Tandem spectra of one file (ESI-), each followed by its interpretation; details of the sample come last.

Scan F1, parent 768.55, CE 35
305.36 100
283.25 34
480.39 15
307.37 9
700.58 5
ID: Tentative composition C43H79NO8P-. A better scan would help confirm this. Retention time: 5744 s.

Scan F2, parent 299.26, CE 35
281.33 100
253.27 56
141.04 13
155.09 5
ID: Tentative composition C18H35O3-. A better scan would help confirm this. Retention time: 5746 s.

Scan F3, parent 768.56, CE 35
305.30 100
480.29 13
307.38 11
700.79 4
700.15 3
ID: Tentative composition C43H79NO8P-. A better scan would help confirm this. Retention time: 5746 s.

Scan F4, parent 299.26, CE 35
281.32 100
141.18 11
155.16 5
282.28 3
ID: Tentative composition C18H35O3-. Retention time: 5748 s.

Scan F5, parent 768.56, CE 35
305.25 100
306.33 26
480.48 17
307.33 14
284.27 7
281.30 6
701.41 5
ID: Tentative composition C43H79NO8P-. Retention time: 5750 s.

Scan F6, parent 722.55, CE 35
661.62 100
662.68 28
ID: Tentative composition C42H77NO6P-. This ion alone may not settle the call. Retention time: 5752 s.

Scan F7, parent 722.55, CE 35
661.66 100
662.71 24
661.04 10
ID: Tentative composition C42H77NO6P-. This ion alone may not settle the call. Retention time: 5754 s.

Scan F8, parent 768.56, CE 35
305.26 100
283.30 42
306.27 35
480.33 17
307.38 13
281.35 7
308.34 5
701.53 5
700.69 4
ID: The ion is C43H79NO8P-. A better scan would help confirm this. Retention time: 5767 s.

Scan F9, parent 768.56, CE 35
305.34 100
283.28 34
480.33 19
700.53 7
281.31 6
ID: The ion is C43H79NO8P-. A better scan would help confirm this. Retention time: 5769 s.

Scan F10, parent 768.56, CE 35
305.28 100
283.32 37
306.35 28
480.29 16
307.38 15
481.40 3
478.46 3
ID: The ion is C43H79NO8P-. A better scan would help confirm this. Retention time: 5769 s.

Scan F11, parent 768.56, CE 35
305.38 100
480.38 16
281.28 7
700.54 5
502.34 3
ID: The ion is C43H79NO8P-. A better scan would help confirm this. Retention time: 5772 s.

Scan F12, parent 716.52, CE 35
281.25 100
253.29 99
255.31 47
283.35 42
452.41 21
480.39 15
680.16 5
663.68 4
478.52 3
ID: Tentative composition C39H75NO8P-. Retention time: 5822 s.

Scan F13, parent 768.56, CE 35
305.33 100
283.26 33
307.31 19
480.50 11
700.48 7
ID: Tentative composition C43H79NO8P-. Retention time: 5828 s.

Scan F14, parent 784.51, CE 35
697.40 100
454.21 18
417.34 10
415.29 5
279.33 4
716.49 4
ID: Tentative composition C42H75NO10P-. A better scan would help confirm this. Retention time: 5857 s.

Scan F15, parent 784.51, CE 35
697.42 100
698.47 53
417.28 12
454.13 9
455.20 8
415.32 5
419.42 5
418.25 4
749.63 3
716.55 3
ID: Tentative composition C42H75NO10P-. A better scan would help confirm this. Retention time: 5867 s.

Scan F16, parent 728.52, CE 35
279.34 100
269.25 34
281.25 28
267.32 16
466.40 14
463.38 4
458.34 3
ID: Tentative composition C40H75NO8P-. A better scan would help confirm this. Retention time: 5873 s.

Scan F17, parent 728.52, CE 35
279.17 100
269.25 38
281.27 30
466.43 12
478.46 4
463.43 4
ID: Tentative composition C40H75NO8P-. Retention time: 5876 s.

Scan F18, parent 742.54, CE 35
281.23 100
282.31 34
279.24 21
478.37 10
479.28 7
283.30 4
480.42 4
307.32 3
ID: Tentatively LNAPE 18:1/N-18:1, CCCCCCCCC=CCCCCCCCC(=O)NCCOP(=O)(O)OCC(O)COC(=O)CCCCCCCC=CCCCCCCCC or a related isomer (C41H78NO8P, [M-H]-). Retention time: 5876 s.

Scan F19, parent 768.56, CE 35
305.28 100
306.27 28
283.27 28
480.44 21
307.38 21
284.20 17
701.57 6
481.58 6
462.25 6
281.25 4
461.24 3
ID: Tentative composition C43H79NO8P-. Retention time: 5879 s.

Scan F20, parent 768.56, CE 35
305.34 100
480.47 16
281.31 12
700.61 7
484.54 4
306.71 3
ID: Tentative composition C43H79NO8P-. A better scan would help confirm this. Retention time: 5882 s.

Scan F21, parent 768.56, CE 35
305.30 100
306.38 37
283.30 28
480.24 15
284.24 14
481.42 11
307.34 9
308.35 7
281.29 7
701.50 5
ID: Tentative composition C43H79NO8P-. A better scan would help confirm this. Retention time: 5883 s.

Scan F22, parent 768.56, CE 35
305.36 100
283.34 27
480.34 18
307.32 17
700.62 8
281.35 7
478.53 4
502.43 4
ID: Tentative composition C43H79NO8P-. A better scan would help confirm this. Retention time: 5884 s.

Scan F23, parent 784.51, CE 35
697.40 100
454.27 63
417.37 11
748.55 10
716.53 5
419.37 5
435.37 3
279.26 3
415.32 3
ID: A weak lead: PE 34:1, C39H76NO8P, [M-H+HCOONa]-. This ion alone may not settle the call. Retention time: 5887 s.

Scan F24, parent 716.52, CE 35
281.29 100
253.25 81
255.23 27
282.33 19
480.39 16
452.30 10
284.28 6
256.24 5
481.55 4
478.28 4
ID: A weak lead: PE 34:1, C39H76NO8P, [M-H]-. Retention time: 5888 s.

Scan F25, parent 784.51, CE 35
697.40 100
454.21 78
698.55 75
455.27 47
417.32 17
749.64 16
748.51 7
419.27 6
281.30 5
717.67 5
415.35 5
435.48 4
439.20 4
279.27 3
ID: Tentative composition C40H76NNaO10P-. This ion alone may not settle the call. Retention time: 5891 s.

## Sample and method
Listed for the study as a whole: food metagenome, blank sample
Mass spectrometer: LTQ-FT (Thermo Fisher Scientific)
Run details: food: Cheeses (processed); organism: food metagenome
Study: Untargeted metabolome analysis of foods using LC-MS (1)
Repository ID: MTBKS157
